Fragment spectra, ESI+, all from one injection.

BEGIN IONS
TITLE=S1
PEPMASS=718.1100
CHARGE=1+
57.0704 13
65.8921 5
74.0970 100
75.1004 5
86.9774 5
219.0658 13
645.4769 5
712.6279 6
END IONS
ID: Tentative formulas, best first: C27H28NO22+ (60% of fragment height). Assuming C27H28NO22+: fragments: 219.0658 C12H11O4+, 74.0970 C4H12N+, 57.0704 C4H9+. Retention time: 528 s.

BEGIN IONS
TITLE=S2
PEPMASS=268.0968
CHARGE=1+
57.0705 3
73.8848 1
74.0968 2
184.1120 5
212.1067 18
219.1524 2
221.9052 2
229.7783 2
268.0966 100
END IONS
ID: Tentative composition C16H14NO3+. Class: Coumarins and derivatives. Retention time: 543 s.
Fragment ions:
268.0966 = precursor
212.1067 = C14H14NO+
184.1120 = C13H14N+
Ranked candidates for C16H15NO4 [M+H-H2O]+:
Coumarin 343, O=C(O)c1cc2cc3c4c(c2oc1=O)CCCN4CCC3 (30%)
none of these (70%)

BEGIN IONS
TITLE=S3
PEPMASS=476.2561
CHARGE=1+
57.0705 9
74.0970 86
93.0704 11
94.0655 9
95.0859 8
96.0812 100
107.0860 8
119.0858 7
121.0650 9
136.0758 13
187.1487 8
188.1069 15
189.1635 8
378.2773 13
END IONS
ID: Tentative formulas, best first: C26H39NO5P+ (91% of fragment height). Small ions: 136.0758 C8H10NO+, 121.0650 C8H9O+, 119.0858 C9H11+, 107.0860 C8H11+, 96.0812 C6H10N+, 95.0859 C7H11+, 94.0655 C6H8N+, 93.0704 C7H9+, 74.0970 C4H12N+, 57.0705 C4H9+. Retention time: 537 s.

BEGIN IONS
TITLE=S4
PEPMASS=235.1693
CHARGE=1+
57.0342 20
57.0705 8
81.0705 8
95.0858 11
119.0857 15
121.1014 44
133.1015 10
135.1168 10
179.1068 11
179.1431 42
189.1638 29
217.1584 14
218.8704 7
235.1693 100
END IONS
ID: C15H23O2+; most likely C15H22O2 as [M+H]+. No structure assigned. Retention time: 531 s.
Fragment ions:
235.1693 = precursor
217.1584 = C15H21O+
189.1638 = C14H21+
179.1431 = C12H19O+
179.1068 = C11H15O2+
135.1168 = C10H15+
133.1015 = C10H13+
121.1014 = C9H13+
119.0857 = C9H11+
95.0858 = C7H11+
81.0705 = C6H9+
57.0705 = C4H9+
57.0342 = C3H5O+

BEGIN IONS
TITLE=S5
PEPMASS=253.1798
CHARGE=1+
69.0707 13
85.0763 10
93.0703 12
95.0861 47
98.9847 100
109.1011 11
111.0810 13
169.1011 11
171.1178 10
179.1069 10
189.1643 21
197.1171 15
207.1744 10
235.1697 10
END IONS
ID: C15H25O3+; most likely C15H24O3 as [M+H]+. No structure assigned. Retention time: 534 s.
Fragment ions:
235.1697 = C15H23O2+
207.1744 = C14H23O+
197.1171 = C11H17O3+
189.1643 = C14H21+
179.1069 = C11H15O2+
171.1178 = C13H15+
169.1011 = C13H13+
111.0810 = C7H11O+
109.1011 = C8H13+
95.0861 = C7H11+
93.0703 = C7H9+
69.0707 = C5H9+

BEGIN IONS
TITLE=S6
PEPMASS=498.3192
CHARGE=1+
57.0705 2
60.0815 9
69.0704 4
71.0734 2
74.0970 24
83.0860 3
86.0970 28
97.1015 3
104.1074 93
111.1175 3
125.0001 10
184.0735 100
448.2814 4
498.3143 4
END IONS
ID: A weak lead: LPC 15:0;O, C23H48NO8P, [M+H]+. Retention time: 529 s.
Fragment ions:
184.0735 = C5H15NO4P+
125.0001 = C2H6O4P+
104.1074 = C5H14NO+
86.0970 = C5H12N+
74.0970 = C4H12N+
60.0815 = C3H10N+

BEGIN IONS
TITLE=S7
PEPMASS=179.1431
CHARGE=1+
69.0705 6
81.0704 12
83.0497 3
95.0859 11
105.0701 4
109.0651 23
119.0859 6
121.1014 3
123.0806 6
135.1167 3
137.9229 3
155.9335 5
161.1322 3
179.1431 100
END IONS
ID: C12H19O+; most likely C12H18O as [M+H]+. No structure assigned. Retention time: 526 s.
Fragment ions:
179.1431 = precursor
161.1322 = C12H17+
135.1167 = C10H15+
123.0806 = C8H11O+
121.1014 = C9H13+
119.0859 = C9H11+
109.0651 = C7H9O+
105.0701 = C8H9+
95.0859 = C7H11+
83.0497 = C5H7O+
81.0704 = C6H9+
69.0705 = C5H9+

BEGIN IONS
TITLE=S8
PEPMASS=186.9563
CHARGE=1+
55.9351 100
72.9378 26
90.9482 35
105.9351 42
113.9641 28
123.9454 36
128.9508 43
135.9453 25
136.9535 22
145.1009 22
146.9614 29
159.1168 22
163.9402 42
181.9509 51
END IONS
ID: Reads as inorganic or metal-containing ion. Retention time: 537 s.

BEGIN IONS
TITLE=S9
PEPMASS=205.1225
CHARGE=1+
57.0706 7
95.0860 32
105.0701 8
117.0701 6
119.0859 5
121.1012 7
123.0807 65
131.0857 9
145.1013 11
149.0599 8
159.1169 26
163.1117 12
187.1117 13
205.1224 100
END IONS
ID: The ion is C13H17O2+. This scan alone may not settle the call. Retention time: 539 s.
Fragment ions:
205.1224 = precursor
187.1117 = C13H15O+
163.1117 = C11H15O+
159.1169 = C12H15+
149.0599 = C9H9O2+
145.1013 = C11H13+
131.0857 = C10H11+
123.0807 = C8H11O+
121.1012 = C9H13+
119.0859 = C9H11+
117.0701 = C9H9+
105.0701 = C8H9+
95.0860 = C7H11+
57.0706 = C4H9+

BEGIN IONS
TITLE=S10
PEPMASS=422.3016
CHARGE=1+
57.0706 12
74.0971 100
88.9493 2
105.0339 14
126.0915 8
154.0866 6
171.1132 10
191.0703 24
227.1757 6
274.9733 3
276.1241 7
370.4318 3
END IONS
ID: Tentative formulas, best first: C23H40N3O4+ (60% of fragment height). The first would be C23H39N3O4 as [M+H]+. Assuming C23H40N3O4+: fragments: 227.1757 C12H23N2O2+, 191.0703 C11H11O3+, 171.1132 C8H15N2O2+, 154.0866 C8H12NO2+, 126.0915 C7H12NO+, 105.0339 C7H5O+, 74.0971 C4H12N+, 57.0706 C4H9+. Retention time: 535 s.

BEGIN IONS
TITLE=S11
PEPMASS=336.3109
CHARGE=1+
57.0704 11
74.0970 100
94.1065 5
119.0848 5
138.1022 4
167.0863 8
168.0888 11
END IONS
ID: Small ions: 74.0970 C4H12N+, 57.0704 C4H9+. Retention time: 528 s.

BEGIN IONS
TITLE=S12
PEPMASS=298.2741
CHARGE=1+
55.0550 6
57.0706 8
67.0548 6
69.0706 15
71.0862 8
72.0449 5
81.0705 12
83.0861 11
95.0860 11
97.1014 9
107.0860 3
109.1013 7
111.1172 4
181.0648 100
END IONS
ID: The ion is C18H36NO2+. Some main peaks are unassigned, so the spectrum may be mixed. Retention time: 528 s.

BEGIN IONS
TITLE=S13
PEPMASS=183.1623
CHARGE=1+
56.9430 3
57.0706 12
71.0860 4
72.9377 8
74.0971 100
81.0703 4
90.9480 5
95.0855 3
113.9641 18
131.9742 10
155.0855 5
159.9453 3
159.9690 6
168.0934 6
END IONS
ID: Small ions: 74.0971 C4H12N+. Retention time: 527 s.

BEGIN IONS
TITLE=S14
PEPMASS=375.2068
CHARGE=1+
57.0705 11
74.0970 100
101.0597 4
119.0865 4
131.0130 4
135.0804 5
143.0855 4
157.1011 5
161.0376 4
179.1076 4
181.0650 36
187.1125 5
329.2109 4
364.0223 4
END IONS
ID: Tentative formulas, best first: C24H27N2O2+ (67% of fragment height). The first would be C24H26N2O2 as [M+H]+. Assuming C24H27N2O2+: fragment formulas: 187.1125 C13H15O+, 181.0650 C13H9O+, 179.1076 C11H15O2+, 157.1011 C12H13+, 135.0804 C9H11O+, 101.0597 C5H9O2+, 74.0970 C4H12N+, 57.0705 C4H9+. Retention time: 526 s.

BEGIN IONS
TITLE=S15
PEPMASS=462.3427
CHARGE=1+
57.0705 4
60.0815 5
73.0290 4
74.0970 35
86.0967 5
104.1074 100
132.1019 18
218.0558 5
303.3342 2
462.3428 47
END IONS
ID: [M+H]+ of C24H47NO7; a weak lead is LDGCC 14:0, CCCCCCCCCCCCCC(=O)OCC(O)COC(OCC[N+](C)(C)C)C(=O)[O-] or something close to it. Retention time: 542 s.
Fragment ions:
462.3428 = precursor
132.1019 = C6H14NO2+
104.1074 = C5H14NO+
86.0967 = C5H12N+
74.0970 = C4H12N+
73.0290 = C3H5O2+
60.0815 = C3H10N+
57.0705 = C4H9+
Ranked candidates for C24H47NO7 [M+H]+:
LDGCC 14:0, CCCCCCCCCCCCCC(=O)OCC(O)COC(OCC[N+](C)(C)C)C(=O)[O-] (25%)
none of these (75%)

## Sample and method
Source given for the study: environmental samples
MS platform: Q Exactive HF
Preparation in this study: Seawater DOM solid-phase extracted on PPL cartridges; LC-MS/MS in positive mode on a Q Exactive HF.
Sample metadata: material: seawater dissolved organic matter; extract: PPL solid-phase extraction; setting: ocean cast 12; method: LC-MS/MS positive mode, Q Exactive HF
Data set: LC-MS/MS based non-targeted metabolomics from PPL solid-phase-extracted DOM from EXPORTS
Tags: DOM, LC-MS/MS
